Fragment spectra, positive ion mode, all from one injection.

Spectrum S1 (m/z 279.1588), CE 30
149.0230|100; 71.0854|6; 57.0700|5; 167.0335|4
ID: Tentatively MEHP, CCCCC(CC)COC(=O)c1ccccc1C(=O)O (C16H22O4, [M+H]+). Confidence 0.66. Retention time: 20.9 min.
Candidates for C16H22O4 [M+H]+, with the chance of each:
- MEHP, CCCCC(CC)COC(=O)c1ccccc1C(=O)O, p=0.66
- Octyl hydrogen phthalate, CCCCCCCCOC(=O)c1ccccc1C(=O)O, p=0.04
- none of these, p=0.30
Peak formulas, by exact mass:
- 149.0230: C8H5O3+
- 71.0854: C5H11+
- 57.0700: C4H9+

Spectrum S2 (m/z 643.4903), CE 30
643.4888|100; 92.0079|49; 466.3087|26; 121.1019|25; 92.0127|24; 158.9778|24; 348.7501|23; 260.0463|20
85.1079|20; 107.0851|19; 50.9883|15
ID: Ion formula C38H68NaO6+; adduct and structure open. Another ion of the same compound would help confirm this. Retention time: 21.0 min.

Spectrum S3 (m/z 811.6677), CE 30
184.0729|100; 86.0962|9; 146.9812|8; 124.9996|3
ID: Likely the lipid SM 42:3;O2 (C47H91N2O6P, [M+H]+). Confidence 0.76. Retention time: 20.9 min.
Peak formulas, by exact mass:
- 184.0729: C5H15NO4P+
- 86.0962: C5H12N+

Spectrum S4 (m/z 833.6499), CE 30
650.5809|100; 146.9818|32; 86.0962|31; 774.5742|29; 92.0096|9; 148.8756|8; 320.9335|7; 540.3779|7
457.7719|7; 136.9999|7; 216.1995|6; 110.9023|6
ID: Ion formula C47H91N2NaO6P+; adduct and structure open. Retention time: 20.9 min.

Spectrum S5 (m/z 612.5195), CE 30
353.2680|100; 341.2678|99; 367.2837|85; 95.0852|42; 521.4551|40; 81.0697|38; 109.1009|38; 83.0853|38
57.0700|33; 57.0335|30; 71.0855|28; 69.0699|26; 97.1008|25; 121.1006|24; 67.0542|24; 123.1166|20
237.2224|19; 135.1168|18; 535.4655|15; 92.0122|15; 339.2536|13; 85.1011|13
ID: Tentative composition C36H70NO6+. Retention time: 20.9 min.
Peak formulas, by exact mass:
- 521.4551: C33H61O4+ (C3H9NO2 lost)
- 367.2837: C22H39O4+
- 353.2680: C21H37O4+
- 341.2678: C20H37O4+
- 135.1168: C10H15+
- 123.1166: C9H15+
- 121.1006: C9H13+
- 109.1009: C8H13+
- 97.1008: C7H13+
- 95.0852: C7H11+
- 85.1011: C6H13+
- 83.0853: C6H11+
- 81.0697: C6H9+
- 71.0855: C5H11+
- 69.0699: C5H9+
- 67.0542: C5H7+
- 57.0700: C4H9+
- 57.0335: C3H5O+

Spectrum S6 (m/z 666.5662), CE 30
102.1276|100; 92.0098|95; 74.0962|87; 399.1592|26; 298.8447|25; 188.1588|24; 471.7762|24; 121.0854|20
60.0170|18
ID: Formula candidates: C40H76NO6+, score 0.76. Under C40H76NO6+: fragments: 121.0854 C5H13O3+, 102.1276 C6H16N+, 74.0962 C4H12N+. Retention time: 20.9 min.

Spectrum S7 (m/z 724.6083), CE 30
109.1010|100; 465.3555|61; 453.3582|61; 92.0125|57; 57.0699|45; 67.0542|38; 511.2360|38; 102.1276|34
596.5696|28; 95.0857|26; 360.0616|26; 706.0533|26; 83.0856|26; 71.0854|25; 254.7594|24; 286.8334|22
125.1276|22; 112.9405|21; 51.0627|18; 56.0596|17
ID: Tentative composition C43H82NO7+. Confidence 0.80. Retention time: 20.9 min.
Peak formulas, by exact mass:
- 465.3555: C28H49O5+
- 109.1010: C8H13+
- 102.1276: C6H16N+
- 95.0857: C7H11+
- 83.0856: C6H11+
- 71.0854: C5H11+
- 67.0542: C5H7+
- 57.0699: C4H9+

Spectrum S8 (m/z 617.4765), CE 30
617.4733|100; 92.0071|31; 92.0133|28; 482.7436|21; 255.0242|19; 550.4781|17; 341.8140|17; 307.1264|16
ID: Tentative composition C36H66NaO6+. Another ion of the same compound would help confirm this. Retention time: 20.9 min.

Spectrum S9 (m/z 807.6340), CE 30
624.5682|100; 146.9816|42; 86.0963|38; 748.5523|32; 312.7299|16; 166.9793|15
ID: Tentatively the lipid SM 40:2;O2 (C45H89N2O6P, [M+Na]+). Confidence 0.56. Retention time: 21.0 min.
Peak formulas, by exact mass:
- 146.9816: C2H5NaO4P+
- 86.0963: C5H12N+

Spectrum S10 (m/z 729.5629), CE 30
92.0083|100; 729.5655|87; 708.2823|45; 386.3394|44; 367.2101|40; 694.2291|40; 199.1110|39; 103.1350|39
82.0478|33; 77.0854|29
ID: Tentative composition C43H78NaO7+. Another ion of the same compound would help confirm this. Retention time: 21.0 min.

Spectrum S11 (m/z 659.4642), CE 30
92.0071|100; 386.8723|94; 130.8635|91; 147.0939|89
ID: Ion formula C38H68KO6+; adduct and structure open. Another ion of the same compound would help confirm this. Some main peaks are unassigned, so the spectrum may be mixed. Retention time: 20.9 min.

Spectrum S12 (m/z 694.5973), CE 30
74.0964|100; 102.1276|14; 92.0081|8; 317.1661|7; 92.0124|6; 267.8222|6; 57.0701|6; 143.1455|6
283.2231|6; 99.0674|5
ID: Fragments with one fitting formula: 102.1276 C6H16N+, 74.0964 C4H12N+, 57.0701 C4H9+. Formula candidates: C42H80NO6+, score 0.85. Retention time: 20.9 min.

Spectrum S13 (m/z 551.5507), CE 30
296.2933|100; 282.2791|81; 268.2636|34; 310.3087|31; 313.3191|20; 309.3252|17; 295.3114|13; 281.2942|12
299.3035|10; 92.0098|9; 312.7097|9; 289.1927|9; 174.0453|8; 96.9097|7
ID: Tentatively N-[2-(hexadecanoylamino)ethyl]heptadecanamide, CCCCCCCCCCCCCCCCC(=O)NCCNC(=O)CCCCCCCCCCCCCCC or a related isomer (C35H70N2O2, [M+H]+). Confidence 0.56. Retention time: 21.0 min.
Candidates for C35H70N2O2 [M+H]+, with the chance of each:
- N-[2-(hexadecanoylamino)ethyl]heptadecanamide, CCCCCCCCCCCCCCCCC(=O)NCCNC(=O)CCCCCCCCCCCCCCC, p=0.56
- N-[3-(hexadecanoylamino)propyl]hexadecanamide, CCCCCCCCCCCCCCCC(=O)NCCCNC(=O)CCCCCCCCCCCCCCC, p=0.08
- none of these, p=0.36
Peak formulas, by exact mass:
- 309.3252: C20H41N2+
- 296.2933: C19H38NO+
- 282.2791: C18H36NO+
- 281.2942: C18H37N2+
- 268.2636: C17H34NO+

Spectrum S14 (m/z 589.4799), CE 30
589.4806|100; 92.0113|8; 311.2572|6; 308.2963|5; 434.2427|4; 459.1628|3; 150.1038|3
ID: Ion formula C35H66NaO5+; adduct and structure open. Another ion of the same compound would help confirm this. Retention time: 20.9 min.

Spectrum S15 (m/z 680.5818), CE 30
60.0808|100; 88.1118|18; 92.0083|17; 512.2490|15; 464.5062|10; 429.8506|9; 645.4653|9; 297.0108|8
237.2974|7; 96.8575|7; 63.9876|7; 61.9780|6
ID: Fragments with one fitting formula: 88.1118 C5H14N+, 60.0808 C3H10N+. Formula candidates: C41H78NO6+, score 0.26. Retention time: 20.9 min.

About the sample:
Organism: Mus musculus
Instrument: Thermo Q Exactive Orbitrap
Preparation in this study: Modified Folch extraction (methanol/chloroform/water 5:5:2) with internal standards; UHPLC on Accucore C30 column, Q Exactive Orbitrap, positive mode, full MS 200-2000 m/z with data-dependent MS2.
Genotype: wild type
Dose: 100 uM
Strain: 3T3-L1
Treatment: branched-chain fatty acid mix (iso-FA 16:0, iso-FA 17:0, anteiso-FA 17:0)
Material: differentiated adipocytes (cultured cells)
Time: 96 h
Data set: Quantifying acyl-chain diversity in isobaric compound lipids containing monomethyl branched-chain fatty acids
